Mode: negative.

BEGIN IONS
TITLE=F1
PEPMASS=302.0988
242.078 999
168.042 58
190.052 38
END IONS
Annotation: Likely Glycero-3-phosphocholine, C[N+](C)(C)CCOP(=O)([O-])OCC(O)CO (C8H20NO6P, [M+HCOO]-). Elutes at 1.1 min. CE 25.
Candidates for C8H20NO6P [M+HCOO]-, with the chance of each: Glycero-3-phosphocholine, C[N+](C)(C)CCOP(=O)([O-])OCC(O)CO 0.73; other 0.27
Peak assignments: 168.042 C4H11NO4P-; 242.078 C7H17NO6P- (piece *[N+](C)(C)CCOP(=O)([O-])OCC(O)CO)

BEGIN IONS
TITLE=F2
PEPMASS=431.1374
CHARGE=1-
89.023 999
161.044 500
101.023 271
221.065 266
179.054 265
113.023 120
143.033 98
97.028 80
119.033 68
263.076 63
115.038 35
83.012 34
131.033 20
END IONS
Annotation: Ion formula probably C15H27O14-. Some main peaks are unassigned, so the spectrum may be mixed. Elutes at 1.1 min. CE 25.

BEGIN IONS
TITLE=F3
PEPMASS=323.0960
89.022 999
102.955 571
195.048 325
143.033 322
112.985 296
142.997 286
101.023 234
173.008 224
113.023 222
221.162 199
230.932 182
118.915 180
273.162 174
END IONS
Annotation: Ion formula probably C12H19O10-. Another ion of the same compound would help confirm this. Some main peaks are unassigned, so the spectrum may be mixed. Elutes at 1.1 min. CE 25.

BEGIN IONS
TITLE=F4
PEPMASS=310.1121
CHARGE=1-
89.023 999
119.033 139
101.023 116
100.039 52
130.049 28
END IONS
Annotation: Ion formula probably C11H20NO9-. Some main peaks are unassigned, so the spectrum may be mixed. Elutes at 1.1 min. CE 25.

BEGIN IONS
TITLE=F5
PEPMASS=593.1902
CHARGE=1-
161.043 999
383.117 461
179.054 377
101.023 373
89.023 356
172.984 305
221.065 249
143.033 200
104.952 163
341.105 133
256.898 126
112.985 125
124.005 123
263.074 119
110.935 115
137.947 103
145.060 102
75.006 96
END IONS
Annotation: Ion formula probably C21H37O19-. This scan alone may not settle the call. Elutes at 1.1 min. CE 25.
Peak assignments: 143.033 C6H7O4-; 161.043 C6H9O5-; 179.054 C6H11O6-; 221.065 C8H13O7-; 263.074 C10H15O8-; 341.105 C12H21O11-; 383.117 C14H23O12-

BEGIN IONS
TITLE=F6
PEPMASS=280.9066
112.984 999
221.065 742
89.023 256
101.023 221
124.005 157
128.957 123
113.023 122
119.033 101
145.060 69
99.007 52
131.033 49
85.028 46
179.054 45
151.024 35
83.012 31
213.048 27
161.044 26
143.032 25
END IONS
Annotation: Reads as inorganic or metal-containing ion. This scan alone may not settle the call. The spectrum may be mixed. Elutes at 1.1 min. CE 25.

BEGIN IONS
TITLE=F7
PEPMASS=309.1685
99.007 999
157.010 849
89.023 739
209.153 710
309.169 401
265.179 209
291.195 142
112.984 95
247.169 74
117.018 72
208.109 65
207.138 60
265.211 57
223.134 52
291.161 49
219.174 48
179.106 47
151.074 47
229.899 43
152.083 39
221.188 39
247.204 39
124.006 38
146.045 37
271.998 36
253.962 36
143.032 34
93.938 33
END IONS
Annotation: Ion formula probably C17H25O5-. This spectrum alone may not be enough to confirm it. Elutes at 1.2 min. CE 25.
Peak assignments: 99.007 C4H3O3-; 117.018 C4H5O4-; 151.074 C9H11O2-; 179.106 C11H15O2-; 209.153 C13H21O2-; 219.174 C15H23O- loss of C2H2O4; 247.169 C16H23O2- loss of CH2O3; 265.179 C16H25O3- loss of CO2; 309.169 precursor

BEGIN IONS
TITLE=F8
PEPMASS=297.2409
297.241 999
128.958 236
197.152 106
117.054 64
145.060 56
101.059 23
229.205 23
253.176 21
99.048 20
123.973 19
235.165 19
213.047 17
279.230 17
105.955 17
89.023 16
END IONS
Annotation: Ion formula probably C18H33O3-. This scan alone may not settle the call. Elutes at 1.2 min. CE 25.

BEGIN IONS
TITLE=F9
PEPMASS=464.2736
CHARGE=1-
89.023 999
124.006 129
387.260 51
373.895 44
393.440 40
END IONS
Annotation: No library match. Tentative formulas, best first: C24H38N3O6- (score 0.19, explains 61%). Elutes at 1.2 min. CE 25.

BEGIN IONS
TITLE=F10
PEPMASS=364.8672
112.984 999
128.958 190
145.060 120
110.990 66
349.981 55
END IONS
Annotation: Reads as inorganic or metal-containing ion. Elutes at 1.2 min. CE 25.

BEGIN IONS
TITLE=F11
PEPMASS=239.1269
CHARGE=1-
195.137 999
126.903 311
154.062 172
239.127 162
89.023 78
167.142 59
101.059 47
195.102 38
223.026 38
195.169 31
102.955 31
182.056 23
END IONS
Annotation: Likely formula C13H20O4 ([M-H]-, ion C13H19O4-). This scan alone may not settle the call. Elutes at 1.2 min. CE 25.
Candidates for C13H20O4 [M-H]-, with the chance of each: CC(C)CC(=O)C1=C(O)C(CC(C)C)OC1=O 0.06; CC(C)(C)C(=O)C1(O)OC(=O)C=C1C(C)(C)C (in silico) 0.06; other 0.88
Peak assignments: 154.062 C8H10O3-•; 167.142 C11H19O- loss of C2O3; 195.137 C12H19O2- loss of CO2; 239.127 precursor

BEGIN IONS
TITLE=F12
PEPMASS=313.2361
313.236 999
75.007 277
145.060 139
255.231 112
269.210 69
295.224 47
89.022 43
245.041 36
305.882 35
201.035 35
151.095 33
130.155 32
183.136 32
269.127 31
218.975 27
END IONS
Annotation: Composition C18H33O4-; not identified further. This scan alone may not settle the call. Elutes at 1.3 min. CE 25.

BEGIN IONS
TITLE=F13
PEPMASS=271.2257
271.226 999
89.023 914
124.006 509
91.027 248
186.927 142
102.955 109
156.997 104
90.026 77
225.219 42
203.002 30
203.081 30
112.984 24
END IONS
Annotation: Ion formula probably C16H31O3-. This scan alone may not settle the call. Some main peaks are unassigned, so the spectrum may be mixed. The spectrum may be mixed. Elutes at 1.3 min. CE 25.

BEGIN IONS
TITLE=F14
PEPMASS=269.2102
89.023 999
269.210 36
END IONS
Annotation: Ion formula probably C16H29O3-. This scan alone may not settle the call. Some main peaks are unassigned, so the spectrum may be mixed. The spectrum may be mixed. Elutes at 1.3 min. CE 25.

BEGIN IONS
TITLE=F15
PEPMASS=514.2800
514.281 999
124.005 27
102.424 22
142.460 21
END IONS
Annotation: Ion formula probably C26H44NO7S-. This scan alone may not settle the call. Elutes at 1.3 min. CE 25.

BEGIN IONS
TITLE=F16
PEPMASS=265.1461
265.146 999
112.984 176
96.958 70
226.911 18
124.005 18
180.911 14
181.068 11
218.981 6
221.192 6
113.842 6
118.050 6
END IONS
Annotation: Reads as inorganic or metal-containing ion. Elutes at 1.3 min. CE 25.

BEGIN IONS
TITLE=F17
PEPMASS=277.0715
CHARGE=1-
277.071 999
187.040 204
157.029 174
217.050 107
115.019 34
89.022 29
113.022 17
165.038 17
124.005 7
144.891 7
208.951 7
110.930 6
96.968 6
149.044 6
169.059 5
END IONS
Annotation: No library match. Formula: undetermined. Neutral losses: C2H4O2 to 217.050, C6H10O5 to 115.019. Elutes at 1.4 min. CE 25.

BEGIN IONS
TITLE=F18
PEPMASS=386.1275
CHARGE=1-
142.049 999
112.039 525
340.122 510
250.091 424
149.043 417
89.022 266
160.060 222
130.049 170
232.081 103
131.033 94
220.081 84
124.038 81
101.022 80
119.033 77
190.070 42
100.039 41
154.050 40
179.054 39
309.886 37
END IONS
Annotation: Ion formula probably C13H24NO12-. Elutes at 1.4 min. CE 25.
Peak assignments: 112.039 C5H6NO2-; 124.038 C6H6NO2-; 130.049 C5H8NO3-; 131.033 C5H7O4-; 142.049 C6H8NO3-; 149.043 C5H9O5-; 154.050 C7H8NO3-; 160.060 C6H10NO4-; 190.070 C7H12NO5-; 220.081 C8H14NO6-; 232.081 C9H14NO6-; 250.091 C9H16NO7-; 340.122 C12H22NO10- loss of CH2O2

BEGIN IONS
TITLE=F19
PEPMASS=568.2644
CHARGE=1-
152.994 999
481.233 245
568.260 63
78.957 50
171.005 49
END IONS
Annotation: Tentatively the lipid LPS 22:6 (C28H44NO9P, [M-H]-). Elutes at 1.4 min. CE 25.
Peak assignments: 152.994 C3H6O5P-; 171.005 C3H8O6P-; 481.233 C25H38O7P- loss of C3H5NO2; 568.260 precursor

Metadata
Source: Mus musculus
MS platform: Thermo Q Exactive Plus Orbitrap
Time: 16 weeks
Treatment: high-fat diet
Material: liver
Genotype: wild type
Method: negative mode, reversed phase C18
Sample: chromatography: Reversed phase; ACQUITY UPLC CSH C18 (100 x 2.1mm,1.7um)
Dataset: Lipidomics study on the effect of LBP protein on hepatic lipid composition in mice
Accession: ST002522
